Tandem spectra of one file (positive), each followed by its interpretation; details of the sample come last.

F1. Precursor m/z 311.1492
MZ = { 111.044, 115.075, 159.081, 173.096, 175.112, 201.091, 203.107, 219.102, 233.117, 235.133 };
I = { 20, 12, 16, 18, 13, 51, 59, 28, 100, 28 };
ann = ["C6H7O2+", "C6H11O2+", "C11H11O+", "C12H13O+", "C12H15O+", "C13H13O2+", "C13H15O2+", "C13H15O3+ (C3H8O3 lost)", "C14H17O3+ (C2H6O3 lost)", "C14H19O3+ (C2H4O3 lost)"]
ID: Likely formula C16H22O6 ([M+H]+, ion C16H23O6+). Observed at 500 s.

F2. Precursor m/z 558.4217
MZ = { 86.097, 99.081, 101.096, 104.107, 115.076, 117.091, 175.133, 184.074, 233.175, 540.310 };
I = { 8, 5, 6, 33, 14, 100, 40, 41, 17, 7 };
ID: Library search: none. No formula scored well. Low-mass fragments fit 117.091 C6H13O2+, 115.076 C6H11O2+, 104.107 C5H14NO+, 101.096 C6H13O+, 99.081 C6H11O+, 86.097 C5H12N+. Commonly read as 104.107 (choline), though other structures fit. Observed at 501 s.

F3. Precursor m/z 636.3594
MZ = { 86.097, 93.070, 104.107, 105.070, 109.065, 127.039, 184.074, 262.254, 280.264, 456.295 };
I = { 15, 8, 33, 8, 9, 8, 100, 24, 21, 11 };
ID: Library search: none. No formula scored well. Losses from the precursor: C6H12O6 to 456.295. Low-mass fragments fit 127.039 C6H7O3+, 109.065 C7H9O+, 105.070 C8H9+, 104.107 C5H14NO+, 93.070 C7H9+, 86.097 C5H12N+. Commonly read as 104.107 (choline), though other structures fit. Observed at 501 s.

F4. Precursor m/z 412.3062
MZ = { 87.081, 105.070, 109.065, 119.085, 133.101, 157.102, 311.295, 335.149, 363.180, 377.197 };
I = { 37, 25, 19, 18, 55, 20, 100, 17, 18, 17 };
ann = ["C5H11O+", "C8H9+", "C7H9O+", "C9H11+", "C10H13+", "C12H13+", "C20H39O2+", "", "", ""]
ID: Likely formula C23H38O5 ([M+NH4]+, ion C23H42NO5+). Observed at 503 s.

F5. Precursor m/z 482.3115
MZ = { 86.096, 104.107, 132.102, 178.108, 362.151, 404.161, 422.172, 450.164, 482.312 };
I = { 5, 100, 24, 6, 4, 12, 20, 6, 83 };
ann = ["C5H12N+", "C5H14NO+", "C6H14NO2+", "C7H16NO4+", "", "", "", "", "C26H44NO7+ (precursor)"]
ID: Ion formula probably C26H44NO7+. This scan alone may not settle the call. Observed at 504 s.

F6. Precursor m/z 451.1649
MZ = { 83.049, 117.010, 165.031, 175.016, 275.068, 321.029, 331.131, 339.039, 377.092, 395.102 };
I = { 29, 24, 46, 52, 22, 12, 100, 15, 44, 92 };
ann = ["C5H7O+", "", "C5H10O4P+", "C6H8O4P+", "", "C11H15O7P2+", "", "C11H17O8P2+", "C15H23O7P2+ (C4H10O lost)", "C15H25O8P2+ (C4H8 lost)"]
ID: Ion formula probably C19H33O8P2+. Observed at 505 s.

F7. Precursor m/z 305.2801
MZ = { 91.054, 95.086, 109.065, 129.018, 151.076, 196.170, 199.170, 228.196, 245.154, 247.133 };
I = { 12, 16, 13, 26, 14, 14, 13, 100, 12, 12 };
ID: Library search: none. Candidate ion formulas, none certain: C16H37N2O3+ (62% of fragment height). Low-mass fragments fit 95.086 C7H11+, 91.054 C7H7+. Observed at 506 s.

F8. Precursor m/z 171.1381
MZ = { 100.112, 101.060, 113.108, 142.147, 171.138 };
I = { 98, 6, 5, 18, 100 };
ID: Likely formula C10H18O2 ([M+H]+, ion C10H19O2+). Much of the strong signal is not assigned to this ion. Observed at 511 s.

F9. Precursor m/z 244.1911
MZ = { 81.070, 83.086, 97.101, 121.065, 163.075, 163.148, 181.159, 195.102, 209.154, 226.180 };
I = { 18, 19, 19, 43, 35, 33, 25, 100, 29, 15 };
ann = ["C6H9+", "C6H11+", "C7H13+", "C8H9O+", "", "C12H19+ (CH7NO3 lost)", "C12H21O+ (CH5NO2 lost)", "", "C13H21O2+ (H2O + NH3 lost)", "C13H24NO2+ (H2O lost)"]
ID: Ion formula probably C13H26NO3+. Observed at 512 s.

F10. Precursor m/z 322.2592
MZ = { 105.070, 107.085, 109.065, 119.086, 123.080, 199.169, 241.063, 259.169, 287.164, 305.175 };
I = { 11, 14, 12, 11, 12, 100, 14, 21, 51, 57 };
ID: Composition C16H36NO5+; not identified further. Much of the strong signal is not assigned to this ion. Observed at 513 s.

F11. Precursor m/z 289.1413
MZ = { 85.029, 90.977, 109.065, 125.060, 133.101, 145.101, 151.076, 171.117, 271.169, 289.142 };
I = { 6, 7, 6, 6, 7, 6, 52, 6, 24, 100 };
ann = ["C4H5O2+", "", "C7H9O+", "C7H9O2+", "C10H13+", "C11H13+", "C9H11O2+", "C13H15+", "", "C15H22NaO4+ (precursor)"]
ID: Likely formula C15H22O4 ([M+Na]+, ion C15H22NaO4+). Observed at 518 s.

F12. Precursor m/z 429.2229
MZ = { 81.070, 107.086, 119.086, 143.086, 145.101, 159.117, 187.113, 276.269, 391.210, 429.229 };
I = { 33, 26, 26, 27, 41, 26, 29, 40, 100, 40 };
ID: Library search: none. No formula scored well. Low-mass fragments fit 159.117 C12H15+, 145.101 C11H13+, 143.086 C11H11+, 119.086 C9H11+, 107.086 C8H11+, 81.070 C6H9+. Observed at 520 s.

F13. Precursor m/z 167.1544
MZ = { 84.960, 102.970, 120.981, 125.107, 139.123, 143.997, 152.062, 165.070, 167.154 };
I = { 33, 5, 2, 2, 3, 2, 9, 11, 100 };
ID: Ion formula probably C10H19N2+. This spectrum alone may not be enough to confirm it. Observed at 521 s.

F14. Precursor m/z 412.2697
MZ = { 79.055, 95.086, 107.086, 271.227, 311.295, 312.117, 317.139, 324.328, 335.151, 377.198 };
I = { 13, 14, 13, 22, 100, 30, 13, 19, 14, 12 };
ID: Ion formula probably C22H38NO6+. Observed at 521 s.

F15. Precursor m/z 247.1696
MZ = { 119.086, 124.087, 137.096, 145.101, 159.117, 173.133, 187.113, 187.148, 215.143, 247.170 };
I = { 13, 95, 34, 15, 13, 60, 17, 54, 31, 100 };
ann = ["C9H11+", "", "C9H13O+", "C11H13+", "C12H15+ (C4H8O2 lost)", "C13H17+ (C3H6O2 lost)", "C13H15O+ (C3H8O lost)", "C14H19+ (C2H4O2 lost)", "C15H19O+ (CH4O lost)", "C16H23O2+ (precursor)"]
ID: Composition C16H23O2+; not identified further. Observed at 523 s.

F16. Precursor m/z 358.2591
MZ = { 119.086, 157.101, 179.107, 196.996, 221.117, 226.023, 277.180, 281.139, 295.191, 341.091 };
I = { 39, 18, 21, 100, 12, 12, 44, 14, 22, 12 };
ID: Likely formula C19H32O5 ([M+NH4]+, ion C19H36NO5+). Observed at 524 s.

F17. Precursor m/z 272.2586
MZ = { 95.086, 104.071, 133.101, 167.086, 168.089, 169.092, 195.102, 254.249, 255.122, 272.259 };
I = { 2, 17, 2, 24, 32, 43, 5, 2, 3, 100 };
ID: Ion formula probably C16H34NO2+. Observed at 525 s.

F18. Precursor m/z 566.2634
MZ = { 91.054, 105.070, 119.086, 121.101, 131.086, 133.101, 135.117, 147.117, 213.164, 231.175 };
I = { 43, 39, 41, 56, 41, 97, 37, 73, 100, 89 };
ann = ["C7H7+", "C8H9+", "C9H11+", "C9H13+", "C10H11+", "C10H13+", "C10H15+", "C11H15+", "C16H21+", "C16H23O+"]
ID: Tentatively the lipid SQMG 16:4 (C25H40O11S, [M+NH4]+). Observed at 527 s.

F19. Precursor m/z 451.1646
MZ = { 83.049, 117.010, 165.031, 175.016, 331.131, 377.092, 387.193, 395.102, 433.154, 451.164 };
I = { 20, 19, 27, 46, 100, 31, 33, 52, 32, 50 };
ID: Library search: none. Candidate ion formulas, none certain: C19H33O8P2+ (100% of fragment height); C24H29NaO5P+ (100% of fragment height). If right, neutral C19H32O8P2, [M+H]+. Assuming C19H33O8P2+: peaks explained: 433.154 C19H31O7P2+, 395.102 C15H25O8P2+, 377.092 C15H23O7P2+, 175.016 C6H8O4P+, 165.031 C5H10O4P+, 83.049 C5H7O+. Losses from the precursor: H2O to 433.154, C4H8 to 395.102. Observed at 529 s.

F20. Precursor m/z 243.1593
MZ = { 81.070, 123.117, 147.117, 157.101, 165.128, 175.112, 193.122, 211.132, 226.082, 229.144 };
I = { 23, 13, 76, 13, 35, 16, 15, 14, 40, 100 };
ann = ["C6H9+", "C9H15+", "C11H15+ (C2H8O4 lost)", "C12H13+ (CH10O4 lost)", "C11H17O+ (C2H6O3 lost)", "C12H15O+ (CH8O3 lost)", "C12H17O2+ (CH6O2 lost)", "C12H19O3+ (CH4O lost)", "", "C12H21O4+ (CH2 lost)"]
ID: Tentatively the lipid FA 12:2;O2 methyl ester (C13H22O4, [M+H]+). Observed at 531 s.

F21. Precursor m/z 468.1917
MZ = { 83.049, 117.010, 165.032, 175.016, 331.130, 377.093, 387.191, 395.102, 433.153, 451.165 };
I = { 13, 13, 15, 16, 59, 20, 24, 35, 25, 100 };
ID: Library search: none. No formula scored well. Losses from the precursor: NH3 to 451.165. Low-mass fragments fit 83.049 C5H7O+. Observed at 532 s.

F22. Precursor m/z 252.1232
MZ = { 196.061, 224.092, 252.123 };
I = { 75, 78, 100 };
ann = ["C9H10NO4+ (C4H8 lost)", "C11H14NO4+ (C2H4 lost)", "C13H18NO4+ (precursor)"]
ID: Likely CCOC(=O)c1cc(C(=O)OCC)c(C)nc1C (C13H17NO4, [M+H]+). Likely class: Pyridines and derivatives. Observed at 535 s.
Ranked candidates for C13H17NO4 [M+H]+: CCOC(=O)c1cc(C(=O)OCC)c(C)nc1C: 73%; diethyl 2-ethylpyridine-3,5-dicarboxylate, CCOC(=O)c1cnc(CC)c(C(=O)OCC)c1: 8%; not listed: 19%

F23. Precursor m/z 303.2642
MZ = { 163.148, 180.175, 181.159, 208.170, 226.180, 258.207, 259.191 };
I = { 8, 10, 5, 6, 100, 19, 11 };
ann = ["C12H19+", "", "", "C13H22NO+ (C3H13NO2 lost)", "C13H24NO2+ (C3H11NO lost)", "C14H28NO3+ (C2H7N lost)", ""]
ID: Ion formula probably C16H35N2O3+. Observed at 537 s.

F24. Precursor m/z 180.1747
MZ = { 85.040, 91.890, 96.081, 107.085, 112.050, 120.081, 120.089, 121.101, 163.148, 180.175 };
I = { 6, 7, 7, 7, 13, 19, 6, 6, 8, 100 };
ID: Composition C12H22N+; not identified further. May be an in-source fragment. Observed at 538 s.

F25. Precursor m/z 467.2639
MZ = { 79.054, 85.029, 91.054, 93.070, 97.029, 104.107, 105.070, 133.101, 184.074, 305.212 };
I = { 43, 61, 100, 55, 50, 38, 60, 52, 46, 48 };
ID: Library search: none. No formula scored well. Losses from the precursor: C6H10O5 to 305.212. Low-mass fragments fit 133.101 C10H13+, 105.070 C8H9+, 104.107 C5H14NO+, 97.029 C5H5O2+, 93.070 C7H9+, 91.054 C7H7+, 85.029 C4H5O2+, 79.054 C6H7+. Commonly read as 104.107 (choline), 91.054 (benzyl or tropylium), though other structures fit. Observed at 539 s.

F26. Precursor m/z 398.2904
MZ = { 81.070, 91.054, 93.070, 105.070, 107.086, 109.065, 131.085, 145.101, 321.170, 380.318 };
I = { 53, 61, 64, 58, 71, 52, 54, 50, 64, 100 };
ann = ["C6H9+", "C7H7+", "C7H9+", "C8H9+", "C8H11+", "C7H9O+", "C10H11+", "C11H13+", "", ""]
ID: Ion formula probably C22H40NO5+. Observed at 541 s.
Ranked candidates for C22H36O5 [M+NH4]+: Limaprost, CCCCC(C)CC(O)C=CC1C(O)CC(=O)C1CCCCC=CC(=O)O: 10%; not listed: 90%

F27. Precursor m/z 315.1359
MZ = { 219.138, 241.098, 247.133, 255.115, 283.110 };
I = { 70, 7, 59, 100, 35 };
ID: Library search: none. Candidate ion formulas, none certain: C15H24O5P+ (95% of fragment height). If right, neutral C15H23O5P, [M+H]+. Assuming C15H24O5P+: assigned ions: 283.110 C14H20O4P+, 255.115 C13H20O3P+, 219.138 C14H19O2+. Losses from the precursor: CH4O to 283.110, C2H4O2 to 255.115. Observed at 542 s.

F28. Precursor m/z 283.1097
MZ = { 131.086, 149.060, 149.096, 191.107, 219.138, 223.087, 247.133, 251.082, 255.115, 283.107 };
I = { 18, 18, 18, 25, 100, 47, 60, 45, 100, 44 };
ann = ["C10H11+", "C9H9O2+", "C10H13O+", "C12H15O2+ (C3H5ClO lost)", "C14H19O2+ (CHClO lost)", "", "C15H19O3+ (HCl lost)", "", "C14H20ClO2+ (CO lost)", "C15H20ClO3+ (precursor)"]
ID: Ion formula probably C15H20ClO3+. Observed at 543 s.

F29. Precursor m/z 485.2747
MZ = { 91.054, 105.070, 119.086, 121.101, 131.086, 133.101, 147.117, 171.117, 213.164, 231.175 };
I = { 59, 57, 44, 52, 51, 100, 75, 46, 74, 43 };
ann = ["C7H7+", "C8H9+", "C9H11+", "C9H13+", "C10H11+", "C10H13+", "C11H15+", "C13H15+", "C16H21+", "C16H23O+"]
ID: Tentatively the lipid MGMG 16:4 (C25H40O9, [M+H]+). Observed at 548 s.

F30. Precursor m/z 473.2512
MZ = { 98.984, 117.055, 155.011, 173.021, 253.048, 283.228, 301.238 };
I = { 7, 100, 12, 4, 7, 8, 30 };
ann = ["H4O4P+", "C5H9O3+", "C3H8O5P+", "C3H10O6P+", "C8H14O7P+", "C17H31O3+", "C17H33O4+"]
ID: Tentatively the lipid LPG 14:0;O (C20H41O10P, [M+H]+). Observed at 549 s.

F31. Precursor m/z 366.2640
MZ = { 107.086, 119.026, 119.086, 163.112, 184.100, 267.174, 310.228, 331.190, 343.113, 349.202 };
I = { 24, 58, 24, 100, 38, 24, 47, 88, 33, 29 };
ann = ["C8H11+", "", "C9H11+", "C11H15O+", "", "", "", "", "", ""]
ID: Ion formula probably C21H36NO4+. Observed at 551 s.

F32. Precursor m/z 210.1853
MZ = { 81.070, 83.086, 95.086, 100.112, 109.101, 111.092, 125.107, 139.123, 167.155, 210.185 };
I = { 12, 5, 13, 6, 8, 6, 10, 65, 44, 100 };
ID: Ion formula probably C13H24NO+. Observed at 552 s.

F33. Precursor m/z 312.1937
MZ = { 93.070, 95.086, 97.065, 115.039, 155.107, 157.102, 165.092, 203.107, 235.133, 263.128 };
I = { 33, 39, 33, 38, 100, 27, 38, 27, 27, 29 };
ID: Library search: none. No formula scored well. Low-mass fragments fit 157.102 C12H13+, 155.107 C9H15O2+, 97.065 C6H9O+, 95.086 C7H11+, 93.070 C7H9+. Observed at 552 s.

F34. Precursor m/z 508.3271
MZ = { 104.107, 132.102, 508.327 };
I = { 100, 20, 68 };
ann = ["C5H14NO+", "C6H14NO2+", "C28H46NO7+ (precursor)"]
ID: Likely CCC=CCC=CCC=CCC=CCC=CCC(=O)OCC(O)COC(OCC[N+](C)(C)C)C(=O)[O-] or a close isomer (C28H45NO7, [M+H]+). Observed at 554 s.
Ranked candidates for C28H45NO7 [M+H]+: CCC=CCC=CCC=CCC=CCC=CCC(=O)OCC(O)COC(OCC[N+](C)(C)C)C(=O)[O-]: 71%; not listed: 29%

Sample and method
Source given for the study: Ocean Environmental Samples
Instrument: Q Exactive
Method: Q Exactive
Project: 220420 EcoHABMBARI0421 EnvMetabOrbi
